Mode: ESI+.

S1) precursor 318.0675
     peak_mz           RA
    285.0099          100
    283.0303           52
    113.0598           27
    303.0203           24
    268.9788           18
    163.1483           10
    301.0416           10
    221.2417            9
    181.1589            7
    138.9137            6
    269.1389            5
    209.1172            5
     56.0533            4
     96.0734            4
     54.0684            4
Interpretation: Neutral losses: H2O + NH3 to 283.0303. By mass alone: 113.0598 C6H9O2+. No formula scored well. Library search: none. RT = 1120 s

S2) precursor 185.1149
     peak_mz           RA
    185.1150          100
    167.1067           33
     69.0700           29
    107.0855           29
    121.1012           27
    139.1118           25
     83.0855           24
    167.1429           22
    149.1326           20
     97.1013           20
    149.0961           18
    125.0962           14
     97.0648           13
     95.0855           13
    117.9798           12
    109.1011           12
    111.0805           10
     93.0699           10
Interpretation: By mass alone: 111.0805 C7H11O+. No formula scored well. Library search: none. RT = 1107 s

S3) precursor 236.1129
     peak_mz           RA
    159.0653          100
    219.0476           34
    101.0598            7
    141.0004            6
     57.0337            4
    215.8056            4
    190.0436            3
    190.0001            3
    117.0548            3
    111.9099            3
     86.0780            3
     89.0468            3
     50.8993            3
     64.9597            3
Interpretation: [M+NH4]+ of C9H14O6, probably triacetin, CC(=O)OCC(COC(C)=O)OC(C)=O. RT = 1098 s.
Peak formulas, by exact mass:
m/z 159.0653 C7H11O4+ loss of C2H7NO2
m/z 101.0598 C5H9O2+
Chance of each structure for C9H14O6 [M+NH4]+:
0.79 triacetin, CC(=O)OCC(COC(C)=O)OC(C)=O
0.08 1,1-diacetyloxypropan-2-yl acetate, CC(=O)OC(C)C(OC(C)=O)OC(C)=O
0.13 not listed

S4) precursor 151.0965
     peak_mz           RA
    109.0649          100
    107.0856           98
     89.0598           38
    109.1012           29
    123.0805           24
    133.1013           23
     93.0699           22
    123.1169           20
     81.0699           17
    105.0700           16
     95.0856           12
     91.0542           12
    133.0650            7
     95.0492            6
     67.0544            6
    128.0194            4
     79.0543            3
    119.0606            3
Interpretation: Ion C6H15O4+, likely [M+H]+ of C6H14O4; structure open. Much of the strong signal is not assigned to this ion. RT = 1096 s

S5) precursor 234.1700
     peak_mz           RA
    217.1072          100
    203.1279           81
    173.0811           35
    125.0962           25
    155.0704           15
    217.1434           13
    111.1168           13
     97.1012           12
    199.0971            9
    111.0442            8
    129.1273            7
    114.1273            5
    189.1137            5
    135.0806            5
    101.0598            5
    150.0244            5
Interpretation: Ion C11H24NO4+, likely [M+NH4]+ of C11H20O4; structure open. Much of the strong signal is not assigned to this ion. RT = 1118 s

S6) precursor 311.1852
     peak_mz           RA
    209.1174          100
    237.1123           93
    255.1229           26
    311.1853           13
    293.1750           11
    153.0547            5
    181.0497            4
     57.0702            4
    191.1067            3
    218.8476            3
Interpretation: Ion C17H27O5+, likely [M+H]+ of C17H26O5; structure open. RT = 1092 s.
Peak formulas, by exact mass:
m/z 311.1853 C17H27O5+ precursor
m/z 293.1750 C17H25O4+ loss of H2O
m/z 255.1229 C13H19O5+ loss of C4H8
m/z 237.1123 C13H17O4+ loss of C4H10O
m/z 209.1174 C12H17O3+
m/z 181.0497 C9H9O4+
m/z 153.0547 C8H9O3+

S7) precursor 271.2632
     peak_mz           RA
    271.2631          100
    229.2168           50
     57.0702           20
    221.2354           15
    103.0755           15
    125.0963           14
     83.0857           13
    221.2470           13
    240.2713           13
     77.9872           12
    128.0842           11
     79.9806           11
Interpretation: [M+H]+ of C17H34O2; a weak lead is Isopropyl myristate, CCCCCCCCCCCCCC(=O)OC(C)C or something close to it. RT = 1097 s.
Peak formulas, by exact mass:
m/z 271.2631 C17H35O2+ precursor
m/z 229.2168 C14H29O2+ loss of C3H6
m/z 125.0963 C8H13O+
m/z 103.0755 C5H11O2+
m/z 83.0857 C6H11+
m/z 57.0702 C4H9+
Chance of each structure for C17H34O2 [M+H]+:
0.53 Isopropyl myristate, CCCCCCCCCCCCCC(=O)OC(C)C
0.10 Methyl hexadecanoate, CCCCCCCCCCCCCCCC(=O)OC
0.37 not listed

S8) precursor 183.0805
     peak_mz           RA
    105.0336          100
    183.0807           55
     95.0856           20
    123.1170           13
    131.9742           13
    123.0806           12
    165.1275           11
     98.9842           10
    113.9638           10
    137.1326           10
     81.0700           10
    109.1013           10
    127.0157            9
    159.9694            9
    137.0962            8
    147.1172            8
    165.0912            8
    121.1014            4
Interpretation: [M+H]+ of C13H10O; a weak lead is Benzophenone, O=C(c1ccccc1)c1ccccc1 or something close to it. RT = 1125 s.
Peak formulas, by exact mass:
m/z 183.0807 C13H11O+ precursor
m/z 105.0336 C7H5O+ loss of C6H6
Chance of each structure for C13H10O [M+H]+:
0.34 Benzophenone, O=C(c1ccccc1)c1ccccc1
0.66 not listed

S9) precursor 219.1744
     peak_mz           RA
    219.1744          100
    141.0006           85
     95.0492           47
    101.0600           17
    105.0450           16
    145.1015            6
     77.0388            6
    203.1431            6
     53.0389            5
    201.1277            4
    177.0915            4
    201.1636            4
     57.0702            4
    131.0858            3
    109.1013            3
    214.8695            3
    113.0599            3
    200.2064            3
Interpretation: Best ion formula, uncertain: C15H23O+. RT = 1095 s

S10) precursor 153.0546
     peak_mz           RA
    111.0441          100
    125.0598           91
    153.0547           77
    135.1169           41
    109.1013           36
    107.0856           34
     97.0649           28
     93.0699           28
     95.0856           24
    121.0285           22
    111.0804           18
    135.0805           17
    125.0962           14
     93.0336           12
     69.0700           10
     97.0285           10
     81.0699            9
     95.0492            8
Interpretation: Ion C8H9O3+, likely [M+H]+ of C8H8O3; structure open. RT = 1127 s.
Peak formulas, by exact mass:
m/z 153.0547 C8H9O3+ precursor
m/z 125.0598 C7H9O2+ loss of CO
m/z 121.0285 C7H5O2+ loss of CH4O
m/z 111.0441 C6H7O2+ loss of C2H2O
m/z 97.0649 C6H9O+ loss of C2O2
m/z 97.0285 C5H5O2+ loss of C3H4O
m/z 95.0492 C6H7O+ loss of C2H2O2
m/z 93.0336 C6H5O+ loss of C2H4O2
m/z 81.0699 C6H9+ loss of C2O3
m/z 69.0700 C5H9+ loss of C3O3

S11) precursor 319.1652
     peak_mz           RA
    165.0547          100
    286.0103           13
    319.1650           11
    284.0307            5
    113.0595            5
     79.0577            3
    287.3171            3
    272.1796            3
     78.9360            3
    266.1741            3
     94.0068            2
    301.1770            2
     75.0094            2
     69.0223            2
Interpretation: Ion C17H23N2O4+, likely [M+H]+ of C17H22N2O4; structure open. RT = 1118 s.
Peak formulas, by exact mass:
m/z 319.1650 C17H23N2O4+ precursor
m/z 165.0547 C9H9O3+
m/z 113.0595 C6H9O2+

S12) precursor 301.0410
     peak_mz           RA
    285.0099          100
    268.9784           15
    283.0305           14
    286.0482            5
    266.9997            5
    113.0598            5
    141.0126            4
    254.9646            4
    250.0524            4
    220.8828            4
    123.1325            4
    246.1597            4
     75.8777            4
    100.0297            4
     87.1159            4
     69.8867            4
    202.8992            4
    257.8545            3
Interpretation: Likely siloxane background ion. RT = 1120 s

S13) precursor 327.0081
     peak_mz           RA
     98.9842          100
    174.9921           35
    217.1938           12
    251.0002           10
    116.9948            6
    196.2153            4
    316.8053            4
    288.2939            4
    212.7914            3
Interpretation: Best ion formula, uncertain: C9H19Cl3O4P+. RT = 1121 s.
Chance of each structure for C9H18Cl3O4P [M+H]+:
0.19 Tris(2-chloropropyl) phosphate, CC(Cl)COP(=O)(OCC(C)Cl)OCC(C)Cl
0.17 Tris(1-chloro-2-propyl)phosphate, CC(CCl)OP(=O)(OC(C)CCl)OC(C)CCl
0.06 bis(1-chloropropan-2-yl) 2-chloropropyl phosphate, CC(Cl)COP(=O)(OC(C)CCl)OC(C)CCl
0.04 1-chloropropan-2-yl bis(2-chloropropyl) phosphate, CC(Cl)COP(=O)(OCC(C)Cl)OC(C)CCl
0.04 Tris(3-chloropropyl) phosphate, O=P(OCCCCl)(OCCCCl)OCCCCl
0.50 not listed

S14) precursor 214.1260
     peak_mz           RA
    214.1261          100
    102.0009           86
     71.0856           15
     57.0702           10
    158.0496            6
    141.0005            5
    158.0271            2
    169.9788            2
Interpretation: [M+H]+ of C11H19NOS, probably Octhilinone, CCCCCCCCn1sccc1=O. RT = 1110 s.
Peak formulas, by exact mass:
m/z 214.1261 C11H20NOS+ precursor
m/z 102.0009 C3H4NOS+
m/z 71.0856 C5H11+ (piece *CCCCC)
m/z 57.0702 C4H9+ (piece *CCCC)
Chance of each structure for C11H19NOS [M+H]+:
0.89 Octhilinone, CCCCCCCCn1sccc1=O
0.11 not listed

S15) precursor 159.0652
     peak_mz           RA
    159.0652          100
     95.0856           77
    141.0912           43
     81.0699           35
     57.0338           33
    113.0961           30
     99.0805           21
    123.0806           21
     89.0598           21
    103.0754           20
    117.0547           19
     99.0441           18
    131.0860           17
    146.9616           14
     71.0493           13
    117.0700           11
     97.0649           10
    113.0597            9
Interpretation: Composition C7H11O4+; not identified further. Possibly formed in the source. RT = 1099 s

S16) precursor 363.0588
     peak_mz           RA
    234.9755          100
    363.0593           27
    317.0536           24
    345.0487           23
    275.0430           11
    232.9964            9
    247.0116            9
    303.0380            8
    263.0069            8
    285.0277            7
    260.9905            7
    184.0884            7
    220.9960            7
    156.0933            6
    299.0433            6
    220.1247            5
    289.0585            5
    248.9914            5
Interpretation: Ion C18H20BrO3+, likely [M+H]+ of C18H19BrO3; structure open. RT = 1096 s.
Peak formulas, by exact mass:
m/z 363.0593 C18H20BrO3+ precursor
m/z 345.0487 C18H18BrO2+ loss of H2O
m/z 317.0536 C17H18BrO+ loss of CH2O2
m/z 303.0380 C16H16BrO+ loss of C2H4O2
m/z 299.0433 C17H16Br+ loss of CH2O2 + H2O
m/z 289.0585 C16H18Br+ loss of C2H2O3
m/z 285.0277 C16H14Br+ loss of C2H6O3
m/z 275.0430 C15H16Br+ loss of C3H4O3
m/z 263.0069 C13H12BrO+
m/z 260.9905 C13H10BrO+
m/z 248.9914 C12H10BrO+
m/z 247.0116 C13H12Br+
m/z 234.9755 C11H8BrO+
m/z 232.9964 C12H10Br+
m/z 220.9960 C11H10Br+

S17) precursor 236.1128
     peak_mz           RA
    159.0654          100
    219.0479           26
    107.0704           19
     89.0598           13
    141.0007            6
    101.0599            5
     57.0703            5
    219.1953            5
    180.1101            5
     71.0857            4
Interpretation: Tentatively triacetin, CC(=O)OCC(COC(C)=O)OC(C)=O (C9H14O6, [M+NH4]+). RT = 1119 s.
Peak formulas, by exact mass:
m/z 159.0654 C7H11O4+ loss of C2H7NO2
m/z 107.0704 C4H11O3+
m/z 101.0599 C5H9O2+
m/z 89.0598 C4H9O2+
m/z 71.0857 C5H11+
m/z 57.0703 C4H9+
Chance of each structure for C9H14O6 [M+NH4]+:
0.55 triacetin, CC(=O)OCC(COC(C)=O)OC(C)=O
0.14 1,1-diacetyloxypropan-2-yl acetate, CC(=O)OC(C)C(OC(C)=O)OC(C)=O
0.31 not listed

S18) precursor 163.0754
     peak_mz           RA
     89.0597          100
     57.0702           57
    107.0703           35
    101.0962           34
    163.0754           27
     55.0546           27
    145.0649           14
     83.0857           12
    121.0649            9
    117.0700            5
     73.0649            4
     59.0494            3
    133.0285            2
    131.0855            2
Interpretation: Composition C10H11O2+; not identified further. RT = 1096 s

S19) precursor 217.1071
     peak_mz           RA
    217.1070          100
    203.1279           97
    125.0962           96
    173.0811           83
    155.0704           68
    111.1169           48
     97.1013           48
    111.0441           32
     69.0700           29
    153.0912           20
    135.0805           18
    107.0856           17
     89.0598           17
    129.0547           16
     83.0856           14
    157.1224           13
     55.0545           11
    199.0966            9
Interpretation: Ion C10H17O5+, likely [M+H]+ of C10H16O5; structure open. RT = 1101 s.
Peak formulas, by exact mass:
m/z 217.1070 C10H17O5+ precursor
m/z 199.0966 C10H15O4+ loss of H2O
m/z 173.0811 C8H13O4+ loss of C2H4O
m/z 155.0704 C8H11O3+ loss of C2H6O2
m/z 153.0912 C9H13O2+ loss of CH2O2 + H2O
m/z 135.0805 C9H11O+ loss of CH6O4
m/z 129.0547 C6H9O3+ loss of C4H8O2
m/z 125.0962 C8H13O+ loss of C2H4O4
m/z 111.1169 C8H15+
m/z 111.0441 C6H7O2+
m/z 107.0856 C8H11+
m/z 97.1013 C7H13+
m/z 89.0598 C4H9O2+
m/z 83.0856 C6H11+
m/z 69.0700 C5H9+
m/z 55.0545 C4H7+
Chance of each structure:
0.12 Lactone G (AA-DEG), O=C1CCCCC(=O)OCCOCCO1 as [M+H]+
0.05 bis(2-hydroxyethyl) hexanedioate, O=C(CCCCC(=O)OCCO)OCCO as [M+H-H2O]+
0.04 6-[2-(2-hydroxyethoxy)ethoxy]-6-oxohexanoic acid, O=C(O)CCCCC(=O)OCCOCCO as [M+H-H2O]+
0.79 not listed

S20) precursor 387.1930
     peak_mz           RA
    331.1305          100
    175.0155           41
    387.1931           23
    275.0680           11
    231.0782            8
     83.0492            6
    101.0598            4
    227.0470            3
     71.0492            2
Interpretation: Best ion formula, uncertain: C21H27N2O5+. RT = 1123 s

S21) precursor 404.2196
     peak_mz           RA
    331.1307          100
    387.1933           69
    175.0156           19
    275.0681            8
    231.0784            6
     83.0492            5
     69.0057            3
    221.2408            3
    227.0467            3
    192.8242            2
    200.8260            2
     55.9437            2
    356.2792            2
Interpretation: Likely metal adduct ion. RT = 1125 s

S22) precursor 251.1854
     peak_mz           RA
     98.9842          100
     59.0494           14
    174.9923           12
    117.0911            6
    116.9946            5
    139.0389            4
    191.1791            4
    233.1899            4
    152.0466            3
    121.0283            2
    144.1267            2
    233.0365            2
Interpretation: Ion C12H27O5+, likely [M+H]+ of C12H26O5; structure open. Much of the strong signal is not assigned to this ion. RT = 1108 s

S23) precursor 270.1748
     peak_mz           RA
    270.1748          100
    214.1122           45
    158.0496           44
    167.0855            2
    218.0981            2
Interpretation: Ion C12H24N5S+, likely [M+H]+ of C12H23N5S; structure open. RT = 1108 s.
Peak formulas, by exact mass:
m/z 270.1748 C12H24N5S+ precursor
m/z 214.1122 C8H16N5S+ loss of C4H8
Chance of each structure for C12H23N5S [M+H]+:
0.08 CSc1nc(NCC(C)C)nc(NCC(C)C)n1
0.07 CSc1nc(NC(C)(C)C)nc(NC(C)(C)C)n1
0.85 not listed

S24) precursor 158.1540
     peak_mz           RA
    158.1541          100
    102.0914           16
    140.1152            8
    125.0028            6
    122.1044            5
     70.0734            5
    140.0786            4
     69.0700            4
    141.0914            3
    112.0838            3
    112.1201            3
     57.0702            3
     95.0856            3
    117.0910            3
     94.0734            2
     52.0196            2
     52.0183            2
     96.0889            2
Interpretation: Ion C9H20NO+, likely [M+H]+ of C9H19NO; structure open. RT = 1096 s

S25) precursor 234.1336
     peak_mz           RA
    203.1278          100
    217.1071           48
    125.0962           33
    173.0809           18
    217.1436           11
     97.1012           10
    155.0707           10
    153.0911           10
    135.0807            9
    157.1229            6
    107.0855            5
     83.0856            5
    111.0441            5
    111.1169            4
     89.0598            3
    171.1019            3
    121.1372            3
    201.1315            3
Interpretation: Composition C10H20NO5+; not identified further. RT = 1104 s.
Peak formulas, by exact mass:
m/z 217.1071 C10H17O5+ loss of NH3
m/z 173.0809 C8H13O4+ loss of C2H7NO
m/z 157.1229 C9H17O2+ loss of CH3NO3
m/z 155.0707 C8H11O3+ loss of C2H9NO2
m/z 153.0911 C9H13O2+ loss of CH7NO3
m/z 135.0807 C9H11O+ loss of CH9NO4
m/z 125.0962 C8H13O+
m/z 111.0441 C6H7O2+
m/z 107.0855 C8H11+
m/z 97.1012 C7H13+
m/z 83.0856 C6H11+

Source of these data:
Method: laboratory 24
Run type: blank
Dataset: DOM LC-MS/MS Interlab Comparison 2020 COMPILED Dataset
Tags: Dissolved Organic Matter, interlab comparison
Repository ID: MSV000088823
